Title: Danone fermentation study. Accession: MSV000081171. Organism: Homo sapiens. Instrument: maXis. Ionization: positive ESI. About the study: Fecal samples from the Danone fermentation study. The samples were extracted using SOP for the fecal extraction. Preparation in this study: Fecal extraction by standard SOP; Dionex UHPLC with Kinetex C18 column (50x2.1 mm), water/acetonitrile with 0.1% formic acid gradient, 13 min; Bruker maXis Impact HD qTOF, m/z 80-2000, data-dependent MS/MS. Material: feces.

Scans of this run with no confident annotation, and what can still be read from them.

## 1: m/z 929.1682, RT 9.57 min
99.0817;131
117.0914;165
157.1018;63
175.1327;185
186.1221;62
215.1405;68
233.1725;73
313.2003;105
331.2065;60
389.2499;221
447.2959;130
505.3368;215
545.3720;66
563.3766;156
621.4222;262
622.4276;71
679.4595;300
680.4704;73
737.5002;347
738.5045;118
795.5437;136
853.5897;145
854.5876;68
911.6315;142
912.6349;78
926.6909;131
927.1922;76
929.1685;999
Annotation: By mass alone: 157.1018 C12H13+, 117.0914 C6H13O2+.

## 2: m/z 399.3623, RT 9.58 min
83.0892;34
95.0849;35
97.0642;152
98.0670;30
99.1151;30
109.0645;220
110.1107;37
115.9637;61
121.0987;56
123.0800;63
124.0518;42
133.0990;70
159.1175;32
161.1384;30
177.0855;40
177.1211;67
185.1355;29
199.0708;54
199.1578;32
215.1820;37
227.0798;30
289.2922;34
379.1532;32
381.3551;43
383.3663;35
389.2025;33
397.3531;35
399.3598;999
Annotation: Best ion formula, uncertain: C28H47O+.

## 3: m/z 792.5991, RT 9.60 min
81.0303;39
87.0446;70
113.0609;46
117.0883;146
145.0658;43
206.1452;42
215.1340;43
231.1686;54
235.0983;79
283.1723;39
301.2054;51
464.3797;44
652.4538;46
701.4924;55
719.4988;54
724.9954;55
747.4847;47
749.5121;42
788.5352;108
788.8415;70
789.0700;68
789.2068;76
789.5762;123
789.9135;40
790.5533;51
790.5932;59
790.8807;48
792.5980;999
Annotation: Best ion formula, uncertain: C44H83NNaO9+. Another ion of the same compound would help confirm this.

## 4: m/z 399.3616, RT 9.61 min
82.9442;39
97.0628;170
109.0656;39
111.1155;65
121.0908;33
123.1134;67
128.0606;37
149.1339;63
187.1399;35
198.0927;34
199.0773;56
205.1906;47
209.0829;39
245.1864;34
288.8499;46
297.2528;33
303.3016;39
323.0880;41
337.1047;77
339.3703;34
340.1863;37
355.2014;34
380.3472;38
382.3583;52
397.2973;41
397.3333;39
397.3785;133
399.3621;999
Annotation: The ion is C28H47O+. A better scan would help confirm this.

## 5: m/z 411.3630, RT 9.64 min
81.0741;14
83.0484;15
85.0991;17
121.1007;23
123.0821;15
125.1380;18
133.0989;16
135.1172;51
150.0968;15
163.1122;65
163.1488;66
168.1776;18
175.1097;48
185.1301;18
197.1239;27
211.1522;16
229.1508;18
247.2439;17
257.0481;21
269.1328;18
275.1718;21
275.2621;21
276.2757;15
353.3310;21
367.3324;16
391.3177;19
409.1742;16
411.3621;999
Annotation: By mass alone: 163.1488 C12H19+, 163.1122 C11H15O+, 135.1172 C10H15+, 121.1007 C9H13+.

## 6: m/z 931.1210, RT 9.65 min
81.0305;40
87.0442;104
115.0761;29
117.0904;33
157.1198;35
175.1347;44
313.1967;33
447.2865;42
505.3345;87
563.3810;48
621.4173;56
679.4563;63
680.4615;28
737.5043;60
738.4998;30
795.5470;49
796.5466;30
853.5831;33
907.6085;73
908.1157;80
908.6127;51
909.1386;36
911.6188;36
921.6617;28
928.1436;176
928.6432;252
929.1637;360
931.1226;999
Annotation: By mass alone: 115.0761 C6H11O2+, 87.0442 C4H7O2+.

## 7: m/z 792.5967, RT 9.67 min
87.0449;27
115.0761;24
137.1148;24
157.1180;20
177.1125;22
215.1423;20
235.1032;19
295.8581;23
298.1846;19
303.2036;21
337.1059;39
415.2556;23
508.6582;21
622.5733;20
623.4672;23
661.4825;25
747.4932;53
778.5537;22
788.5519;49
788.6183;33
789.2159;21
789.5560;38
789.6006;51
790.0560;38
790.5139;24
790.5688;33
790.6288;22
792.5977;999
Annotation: The ion is C44H83NNaO9+. Another ion of the same compound would help confirm this.

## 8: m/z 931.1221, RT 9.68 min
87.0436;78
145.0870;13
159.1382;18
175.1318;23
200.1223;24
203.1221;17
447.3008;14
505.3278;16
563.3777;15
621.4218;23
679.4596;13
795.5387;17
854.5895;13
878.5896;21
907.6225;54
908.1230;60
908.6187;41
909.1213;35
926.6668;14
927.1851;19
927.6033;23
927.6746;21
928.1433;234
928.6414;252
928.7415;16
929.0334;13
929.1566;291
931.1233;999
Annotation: By mass alone: 159.1382 C9H19O2+, 87.0436 C4H7O2+.

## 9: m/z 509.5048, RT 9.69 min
95.0874;26
142.9394;92
184.9521;30
222.1191;26
226.2180;43
253.2632;260 "C16H33N2+"
254.2084;26
254.2482;803 "C16H32NO+"
255.2518;149
256.2531;30
258.1680;37
271.2308;33
271.2658;87
272.2708;62
281.2936;194
282.2260;36
282.2781;656 "C18H36NO+"
283.2810;143
299.3029;127
310.3122;68
311.3104;49
423.3257;28
496.4769;29
507.3314;37
507.8543;33
509.5050;999 "C32H65N2O2+ (precursor)"
Annotation: [M+H]+ of C32H64N2O2; a weak lead is N-[2-(tetradecanoylamino)ethyl]hexadecanamide, CCCCCCCCCCCCCCCC(=O)NCCNC(=O)CCCCCCCCCCCCC or something close to it. A better scan would help confirm this.
Possible structures for C32H64N2O2 [M+H]+ (probability): 58% N-[2-(tetradecanoylamino)ethyl]hexadecanamide, CCCCCCCCCCCCCCCC(=O)NCCNC(=O)CCCCCCCCCCCCC; 42% none of these

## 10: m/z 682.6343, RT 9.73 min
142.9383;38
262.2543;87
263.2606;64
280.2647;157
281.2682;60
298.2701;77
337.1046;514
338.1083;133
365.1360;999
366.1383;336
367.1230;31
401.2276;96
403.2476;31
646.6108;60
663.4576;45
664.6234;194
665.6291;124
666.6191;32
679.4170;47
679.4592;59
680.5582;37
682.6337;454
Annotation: The ion is C42H84NO5+. A better scan would help confirm this.

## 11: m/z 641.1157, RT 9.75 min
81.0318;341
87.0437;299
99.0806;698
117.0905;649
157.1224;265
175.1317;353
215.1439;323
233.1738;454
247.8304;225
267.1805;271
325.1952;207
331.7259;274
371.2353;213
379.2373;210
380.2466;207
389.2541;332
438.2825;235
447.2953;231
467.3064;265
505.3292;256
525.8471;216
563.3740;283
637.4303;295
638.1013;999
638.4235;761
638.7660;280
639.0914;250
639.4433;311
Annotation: Best ion formula, uncertain: C30H25O16+. A better scan would help confirm this. Some main peaks are unassigned, so the spectrum may be mixed.

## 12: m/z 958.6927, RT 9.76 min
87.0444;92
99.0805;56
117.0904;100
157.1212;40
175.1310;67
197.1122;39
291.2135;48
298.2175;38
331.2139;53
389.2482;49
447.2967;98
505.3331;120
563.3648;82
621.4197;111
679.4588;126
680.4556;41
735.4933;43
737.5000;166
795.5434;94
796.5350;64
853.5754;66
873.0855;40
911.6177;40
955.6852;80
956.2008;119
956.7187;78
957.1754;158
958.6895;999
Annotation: By mass alone: 99.0805 C6H11O+, 87.0444 C4H7O2+.

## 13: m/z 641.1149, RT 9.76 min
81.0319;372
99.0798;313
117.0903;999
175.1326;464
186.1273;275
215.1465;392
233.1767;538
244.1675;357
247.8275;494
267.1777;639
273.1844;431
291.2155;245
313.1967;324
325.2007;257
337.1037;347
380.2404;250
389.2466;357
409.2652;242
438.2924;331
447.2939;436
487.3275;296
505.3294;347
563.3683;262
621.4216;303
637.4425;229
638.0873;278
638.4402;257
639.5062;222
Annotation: Best ion formula, uncertain: C30H25O16+. A better scan would help confirm this. Some main peaks are unassigned, so the spectrum may be mixed.

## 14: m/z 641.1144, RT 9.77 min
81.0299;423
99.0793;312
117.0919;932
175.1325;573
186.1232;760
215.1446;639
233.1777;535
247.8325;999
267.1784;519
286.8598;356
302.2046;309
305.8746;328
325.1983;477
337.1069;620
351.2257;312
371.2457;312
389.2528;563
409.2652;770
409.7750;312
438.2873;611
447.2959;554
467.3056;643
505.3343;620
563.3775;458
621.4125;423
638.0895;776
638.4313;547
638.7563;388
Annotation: Best ion formula, uncertain: C30H25O16+. A better scan would help confirm this. Some main peaks are unassigned, so the spectrum may be mixed.

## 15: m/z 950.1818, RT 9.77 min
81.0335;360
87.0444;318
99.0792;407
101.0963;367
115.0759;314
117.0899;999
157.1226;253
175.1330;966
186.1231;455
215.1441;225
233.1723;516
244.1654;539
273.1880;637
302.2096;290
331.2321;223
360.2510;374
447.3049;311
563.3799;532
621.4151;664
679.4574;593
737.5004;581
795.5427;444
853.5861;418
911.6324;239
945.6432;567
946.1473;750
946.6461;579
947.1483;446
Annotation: By mass alone: 157.1226 C9H17O2+, 115.0759 C6H11O2+, 101.0963 C6H13O+, 87.0444 C4H7O2+, 81.0335 C5H5O+.

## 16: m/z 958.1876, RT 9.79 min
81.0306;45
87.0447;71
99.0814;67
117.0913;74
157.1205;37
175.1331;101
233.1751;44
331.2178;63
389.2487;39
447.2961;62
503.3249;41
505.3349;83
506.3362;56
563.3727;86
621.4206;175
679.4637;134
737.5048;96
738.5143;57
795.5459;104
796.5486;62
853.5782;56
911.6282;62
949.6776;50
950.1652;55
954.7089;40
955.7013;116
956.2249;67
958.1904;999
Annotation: By mass alone: 117.0913 C6H13O2+, 87.0447 C4H7O2+.

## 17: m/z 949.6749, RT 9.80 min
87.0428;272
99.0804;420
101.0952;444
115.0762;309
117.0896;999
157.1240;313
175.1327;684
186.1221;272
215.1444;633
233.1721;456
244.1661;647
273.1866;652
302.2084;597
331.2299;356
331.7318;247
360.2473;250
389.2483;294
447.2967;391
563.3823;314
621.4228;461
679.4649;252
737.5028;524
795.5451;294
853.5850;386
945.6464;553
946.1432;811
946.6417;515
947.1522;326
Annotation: By mass alone: 115.0762 C6H11O2+.

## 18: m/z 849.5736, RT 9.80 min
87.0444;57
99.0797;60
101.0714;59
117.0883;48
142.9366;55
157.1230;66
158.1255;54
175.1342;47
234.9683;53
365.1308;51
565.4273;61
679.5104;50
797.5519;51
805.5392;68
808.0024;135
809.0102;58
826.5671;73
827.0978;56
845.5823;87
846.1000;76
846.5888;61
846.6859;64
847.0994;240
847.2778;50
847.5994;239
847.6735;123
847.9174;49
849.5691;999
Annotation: By mass alone: 157.1230 C9H17O2+, 101.0714 C4H9N2O+, 87.0444 C4H7O2+.

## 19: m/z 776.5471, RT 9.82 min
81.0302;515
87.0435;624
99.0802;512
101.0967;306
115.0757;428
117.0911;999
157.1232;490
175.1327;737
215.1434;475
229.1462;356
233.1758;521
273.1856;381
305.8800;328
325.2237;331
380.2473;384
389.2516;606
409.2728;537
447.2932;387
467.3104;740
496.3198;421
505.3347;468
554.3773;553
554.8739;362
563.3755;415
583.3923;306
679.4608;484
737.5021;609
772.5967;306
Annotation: By mass alone: 117.0911 C6H13O2+, 115.0757 C6H11O2+, 101.0967 C6H13O+, 87.0435 C4H7O2+.
